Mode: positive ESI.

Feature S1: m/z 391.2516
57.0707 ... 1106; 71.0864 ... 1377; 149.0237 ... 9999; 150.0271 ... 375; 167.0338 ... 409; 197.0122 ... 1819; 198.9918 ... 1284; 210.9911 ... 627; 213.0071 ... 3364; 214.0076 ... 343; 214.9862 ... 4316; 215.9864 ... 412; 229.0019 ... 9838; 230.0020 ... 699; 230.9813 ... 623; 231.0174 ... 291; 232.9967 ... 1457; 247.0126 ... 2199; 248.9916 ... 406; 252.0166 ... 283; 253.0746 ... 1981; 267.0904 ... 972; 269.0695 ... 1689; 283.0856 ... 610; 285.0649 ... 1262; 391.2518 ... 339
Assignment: Fragments with one fitting formula: 71.0864 C5H11+, 57.0707 C4H9+. Retention 42.6 min.

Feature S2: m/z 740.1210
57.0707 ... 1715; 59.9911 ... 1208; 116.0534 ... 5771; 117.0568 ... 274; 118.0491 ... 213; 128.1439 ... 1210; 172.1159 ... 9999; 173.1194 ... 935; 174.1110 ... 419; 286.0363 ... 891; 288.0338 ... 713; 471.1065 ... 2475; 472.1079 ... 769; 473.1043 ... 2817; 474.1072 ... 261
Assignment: Fragments with one fitting formula: 128.1439 C8H18N+, 57.0707 C4H9+. Retention 44.7 min.

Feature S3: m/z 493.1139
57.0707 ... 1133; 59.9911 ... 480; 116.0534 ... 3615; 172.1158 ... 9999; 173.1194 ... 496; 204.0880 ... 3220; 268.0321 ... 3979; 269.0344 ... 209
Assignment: Fragments with one fitting formula: 57.0707 C4H9+. Retention 41.5 min.

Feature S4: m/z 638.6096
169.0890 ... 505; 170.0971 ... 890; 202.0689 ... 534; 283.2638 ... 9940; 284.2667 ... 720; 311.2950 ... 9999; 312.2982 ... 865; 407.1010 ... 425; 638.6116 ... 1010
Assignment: Ion formula probably C40H80NO4+. Retention 44.4 min.

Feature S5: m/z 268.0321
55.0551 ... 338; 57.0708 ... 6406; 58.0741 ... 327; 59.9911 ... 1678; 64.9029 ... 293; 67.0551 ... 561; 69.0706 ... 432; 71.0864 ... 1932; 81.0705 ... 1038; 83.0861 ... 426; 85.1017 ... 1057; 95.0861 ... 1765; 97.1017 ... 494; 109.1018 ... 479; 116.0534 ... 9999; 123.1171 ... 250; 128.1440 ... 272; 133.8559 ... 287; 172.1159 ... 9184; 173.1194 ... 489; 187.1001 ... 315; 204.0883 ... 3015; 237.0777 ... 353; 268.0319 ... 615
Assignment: Fragments with one fitting formula: 67.0551 C5H7+, 57.0708 C4H9+. Retention 44.6 min.

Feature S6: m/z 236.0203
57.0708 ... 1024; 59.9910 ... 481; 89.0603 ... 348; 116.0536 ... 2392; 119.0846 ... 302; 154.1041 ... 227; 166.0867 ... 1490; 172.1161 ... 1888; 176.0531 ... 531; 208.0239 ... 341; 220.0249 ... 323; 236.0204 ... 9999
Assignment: Unassigned. Retention 44.5 min.

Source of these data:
Source given for the study: environmental samples
Run details: material: fracking fluid; method: hydroxyl derivatization
Dataset: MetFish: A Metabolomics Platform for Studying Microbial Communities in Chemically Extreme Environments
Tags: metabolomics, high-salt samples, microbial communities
